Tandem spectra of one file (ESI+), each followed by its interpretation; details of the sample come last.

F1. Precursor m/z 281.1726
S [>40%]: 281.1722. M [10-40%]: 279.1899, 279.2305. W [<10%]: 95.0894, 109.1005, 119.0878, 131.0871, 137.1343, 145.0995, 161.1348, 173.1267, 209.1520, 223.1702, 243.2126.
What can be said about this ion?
Ion formula probably C14H26NaO4+. The call may need more than this one scan. Retention time: 324 s.

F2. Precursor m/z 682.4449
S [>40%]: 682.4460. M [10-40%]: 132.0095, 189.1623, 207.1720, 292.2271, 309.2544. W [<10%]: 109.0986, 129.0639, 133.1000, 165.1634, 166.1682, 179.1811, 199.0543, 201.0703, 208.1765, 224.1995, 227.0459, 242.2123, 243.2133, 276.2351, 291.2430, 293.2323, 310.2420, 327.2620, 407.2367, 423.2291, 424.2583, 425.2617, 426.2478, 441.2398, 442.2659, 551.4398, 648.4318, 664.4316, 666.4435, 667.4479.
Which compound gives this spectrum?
Mass differences fit H2O to 664.4316. Fragments with one fitting formula: 165.1634 C12H21+. Retention time: 332 s.

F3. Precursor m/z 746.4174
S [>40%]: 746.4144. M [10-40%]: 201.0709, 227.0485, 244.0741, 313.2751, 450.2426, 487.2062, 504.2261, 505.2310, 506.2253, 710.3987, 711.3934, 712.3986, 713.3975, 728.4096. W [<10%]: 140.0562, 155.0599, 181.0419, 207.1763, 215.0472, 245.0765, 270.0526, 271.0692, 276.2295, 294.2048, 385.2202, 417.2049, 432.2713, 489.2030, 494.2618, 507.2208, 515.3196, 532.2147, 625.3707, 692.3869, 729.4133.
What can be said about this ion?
Mass differences fit 2 H2O to 710.3987, 3 H2O to 692.3869. Retention time: 359 s.

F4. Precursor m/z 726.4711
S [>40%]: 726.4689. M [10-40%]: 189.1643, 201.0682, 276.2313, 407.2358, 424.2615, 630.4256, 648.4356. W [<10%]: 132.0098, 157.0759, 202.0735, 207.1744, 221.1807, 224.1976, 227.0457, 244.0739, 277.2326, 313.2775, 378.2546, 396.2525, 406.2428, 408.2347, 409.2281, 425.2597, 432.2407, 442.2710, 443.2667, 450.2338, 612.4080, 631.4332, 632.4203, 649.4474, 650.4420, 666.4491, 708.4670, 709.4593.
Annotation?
Mass differences fit C2H4O2 to 666.4491. Fragments with one fitting formula: 157.0759 C10H9N2+. Retention time: 362 s.

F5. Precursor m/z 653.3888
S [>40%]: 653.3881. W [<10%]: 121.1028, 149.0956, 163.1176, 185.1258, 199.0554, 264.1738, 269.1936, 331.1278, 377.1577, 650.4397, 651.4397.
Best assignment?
Composition C33H58NaO11+; not identified further. Another ion of the same compound would help confirm this. Retention time: 387 s.

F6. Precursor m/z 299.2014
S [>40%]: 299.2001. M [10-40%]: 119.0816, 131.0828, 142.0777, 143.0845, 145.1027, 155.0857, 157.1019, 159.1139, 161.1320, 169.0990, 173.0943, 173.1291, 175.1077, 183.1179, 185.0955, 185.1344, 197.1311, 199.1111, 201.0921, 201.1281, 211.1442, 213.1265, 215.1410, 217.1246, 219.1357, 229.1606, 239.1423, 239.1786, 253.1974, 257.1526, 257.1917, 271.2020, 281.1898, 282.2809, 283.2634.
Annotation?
Composition C20H27O2+; not identified further. A better scan would help confirm this. Retention time: 422 s.

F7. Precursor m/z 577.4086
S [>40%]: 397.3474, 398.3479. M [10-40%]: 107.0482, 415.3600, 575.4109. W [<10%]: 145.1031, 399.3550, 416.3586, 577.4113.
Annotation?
Ion formula probably C34H57O7+. A better scan would help confirm this. Estimated probability 0.80. Retention time: 436 s.
Possible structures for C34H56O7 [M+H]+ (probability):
CC1CCC2(CC3CC4C5CCC6CC(OC7OC(CO)C(O)C(O)C7O)CCC6(C)C5CCC4(C)C3C2C)OC1, p=0.10
CC(C)C(C)CCC(C)C1CCC2C3CC=C4CC(OC5OC(CO)C(O)C(O)C5O)CCC4(C)C3C(=O)CC12C, p=0.09
CC(=O)OCC12CCC3C(CC(OC(C)=O)C4(O)CC(OC(C)=O)CCC34C)C1CCC2C(C)CCC(C)C(C)C, p=0.03
none of these, p=0.78
Peaks:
107.0482: C7H7O+
397.3474: C28H45O+
577.4113: precursor

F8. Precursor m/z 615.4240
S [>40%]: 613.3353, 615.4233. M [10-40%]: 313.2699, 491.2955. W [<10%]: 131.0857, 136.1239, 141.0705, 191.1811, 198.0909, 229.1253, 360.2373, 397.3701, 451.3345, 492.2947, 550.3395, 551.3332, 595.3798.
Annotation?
Fragments with one fitting formula: 141.0705 C11H9+, 131.0857 C10H11+. Retention time: 443 s.

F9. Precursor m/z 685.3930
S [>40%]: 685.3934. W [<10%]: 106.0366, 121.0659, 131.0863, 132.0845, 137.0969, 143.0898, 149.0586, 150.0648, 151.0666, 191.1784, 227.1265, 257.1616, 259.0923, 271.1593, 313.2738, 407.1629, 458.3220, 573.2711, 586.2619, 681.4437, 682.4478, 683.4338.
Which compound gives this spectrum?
Ion formula probably C37H58NaO10+. Another ion of the same compound would help confirm this. Retention time: 475 s.

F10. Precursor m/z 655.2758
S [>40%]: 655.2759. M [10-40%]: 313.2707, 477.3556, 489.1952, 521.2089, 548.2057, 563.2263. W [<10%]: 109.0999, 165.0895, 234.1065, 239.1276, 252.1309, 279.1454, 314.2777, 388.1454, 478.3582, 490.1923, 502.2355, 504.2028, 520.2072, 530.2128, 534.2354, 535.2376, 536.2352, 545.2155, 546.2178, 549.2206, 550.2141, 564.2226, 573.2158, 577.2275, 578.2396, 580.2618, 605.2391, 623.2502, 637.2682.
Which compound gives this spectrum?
Ion formula probably C36H39N4O8+. Class: Tetrapyrroles and derivatives. Estimated probability 0.87. Retention time: 480 s.
Peaks:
165.0895: C8H11N3O+•
388.1454: C26H18N3O+
490.1923: C34H24N3O+
504.2028: C29H30NO7+
520.2072: C28H30N3O7+
521.2089: C32H29N2O5+
530.2128: C29H30N4O6+•
535.2376: C34H33NO5+•
536.2352: C29H34N3O7+
546.2178: C34H30N2O5+•
549.2206: C30H33N2O8+
563.2263: C33H31N4O5+ loss of C3H8O3
573.2158: C34H29N4O5+ loss of C2H10O3
577.2275: C30H33N4O8+ loss of C6H6
605.2391: C35H33N4O6+ loss of CH6O2
623.2502: C35H35N4O7+ loss of CH4O
637.2682: C36H37N4O7+ loss of H2O
655.2759: precursor

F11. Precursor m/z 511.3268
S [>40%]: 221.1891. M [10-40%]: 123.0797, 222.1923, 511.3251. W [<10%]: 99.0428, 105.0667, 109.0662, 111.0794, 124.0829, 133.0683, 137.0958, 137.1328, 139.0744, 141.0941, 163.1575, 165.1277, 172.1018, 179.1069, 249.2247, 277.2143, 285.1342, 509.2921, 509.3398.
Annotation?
Ion formula probably C28H47O8+. A better scan would help confirm this. Estimated probability 0.70. Retention time: 484 s.
Peaks:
111.0794: C7H11O+
123.0797: C8H11O+
137.0958: C9H13O+
137.1328: C10H17+
139.0744: C8H11O2+
165.1277: C11H17O+
179.1069: C11H15O2+
221.1891: C15H25O+
285.1342: C14H21O6+
511.3251: precursor

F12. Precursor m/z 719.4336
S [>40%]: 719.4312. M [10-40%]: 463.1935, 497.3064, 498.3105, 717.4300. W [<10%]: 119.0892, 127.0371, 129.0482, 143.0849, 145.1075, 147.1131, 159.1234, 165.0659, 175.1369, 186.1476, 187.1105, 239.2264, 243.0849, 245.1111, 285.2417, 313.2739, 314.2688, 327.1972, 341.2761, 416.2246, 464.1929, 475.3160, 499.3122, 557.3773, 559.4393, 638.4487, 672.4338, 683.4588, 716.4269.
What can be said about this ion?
Mass differences fit HCl to 683.4588, C6H10O5 to 557.3773. Fragments with one fitting formula: 159.1234 C6H15N4O+, 145.1075 C5H13N4O+, 143.0849 C11H11+. Retention time: 521 s.

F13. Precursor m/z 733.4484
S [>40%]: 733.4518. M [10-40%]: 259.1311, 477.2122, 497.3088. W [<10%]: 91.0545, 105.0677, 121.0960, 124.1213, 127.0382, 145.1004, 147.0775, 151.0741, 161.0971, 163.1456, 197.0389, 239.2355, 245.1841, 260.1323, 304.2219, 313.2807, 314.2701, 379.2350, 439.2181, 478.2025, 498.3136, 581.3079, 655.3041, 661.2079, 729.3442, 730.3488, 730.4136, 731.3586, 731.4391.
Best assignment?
Fragments with one fitting formula: 145.1004 C11H13+, 121.0960 C4H13N2O2+, 91.0545 C7H7+. Retention time: 522 s.

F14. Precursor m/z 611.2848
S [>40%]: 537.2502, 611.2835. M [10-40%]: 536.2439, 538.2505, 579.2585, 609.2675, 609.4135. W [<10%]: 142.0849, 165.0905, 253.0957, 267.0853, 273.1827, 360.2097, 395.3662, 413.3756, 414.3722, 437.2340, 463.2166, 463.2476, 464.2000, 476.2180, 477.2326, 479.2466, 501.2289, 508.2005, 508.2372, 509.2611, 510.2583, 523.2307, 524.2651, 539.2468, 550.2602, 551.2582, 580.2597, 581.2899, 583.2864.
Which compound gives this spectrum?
Ion formula probably C35H39N4O6+. Class: Tetrapyrroles and derivatives. Estimated probability 0.60. Retention time: 524 s.
Possible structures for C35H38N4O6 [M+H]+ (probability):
C=CC1=C(C)C(C=c2[nH]c(=Cc3[nH]c(C=C4NC(=O)C(C)=C4C=C)c(C)c3CCC(=O)OC)c(CCC(=O)OC)c2C)=NC1=O, p=0.37
none of these, p=0.63
Peaks:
165.0905: C10H13O2+
253.0957: C15H13N2O2+
267.0853: C13H15O6+
273.1827: C16H23N3O+•
360.2097: C25H28O2+•
463.2166: C34H27N2+
464.2000: C34H26NO+
476.2180: C27H30N3O5+
477.2326: C32H31NO3+•
479.2466: C30H31N4O2+
508.2005: C34H26N3O2+
523.2307: C31H31N4O4+ loss of C4H8O2
536.2439: C34H34NO5+ loss of CH5N3O
537.2502: C32H33N4O4+ loss of C3H6O2
539.2468: C35H31N4O2+ loss of H8O4
579.2585: C34H35N4O5+ loss of CH4O
611.2835: precursor

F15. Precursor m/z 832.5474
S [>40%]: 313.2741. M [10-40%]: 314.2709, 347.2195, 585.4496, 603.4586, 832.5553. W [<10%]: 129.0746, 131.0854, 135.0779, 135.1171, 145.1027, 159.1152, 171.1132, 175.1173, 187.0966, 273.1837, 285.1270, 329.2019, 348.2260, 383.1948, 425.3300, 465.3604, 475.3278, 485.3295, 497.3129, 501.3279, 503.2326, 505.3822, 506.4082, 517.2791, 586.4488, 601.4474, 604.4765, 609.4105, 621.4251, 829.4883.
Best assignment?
Fragments with one fitting formula: 135.1171 C10H15+, 131.0854 C10H11+. Retention time: 527 s.

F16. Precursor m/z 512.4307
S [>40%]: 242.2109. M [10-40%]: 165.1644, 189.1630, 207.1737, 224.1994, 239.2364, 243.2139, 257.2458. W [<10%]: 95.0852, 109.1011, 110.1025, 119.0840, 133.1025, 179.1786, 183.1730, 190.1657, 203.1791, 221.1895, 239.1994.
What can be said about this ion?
Ion formula probably C30H58NO5+. Estimated probability 0.61. Retention time: 527 s.
Peaks:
109.1011: C8H13+
165.1644: C12H21+
183.1730: C12H23O+
189.1630: C14H21+
207.1737: C14H23O+
221.1895: C15H25O+
224.1994: C14H26NO+
239.1994: C15H27O2+
239.2364: C16H31O+
242.2109: C14H28NO2+
257.2458: C16H33O2+

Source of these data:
Sample origin: Cyanobacteria
Acquired on: maXis
Study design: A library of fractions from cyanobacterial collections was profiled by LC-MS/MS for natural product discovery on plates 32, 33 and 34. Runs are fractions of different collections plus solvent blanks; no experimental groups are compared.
Data set: Cyanobacteria Plate 32 33 34
Keywords: cyanobacterial extracts
Accession: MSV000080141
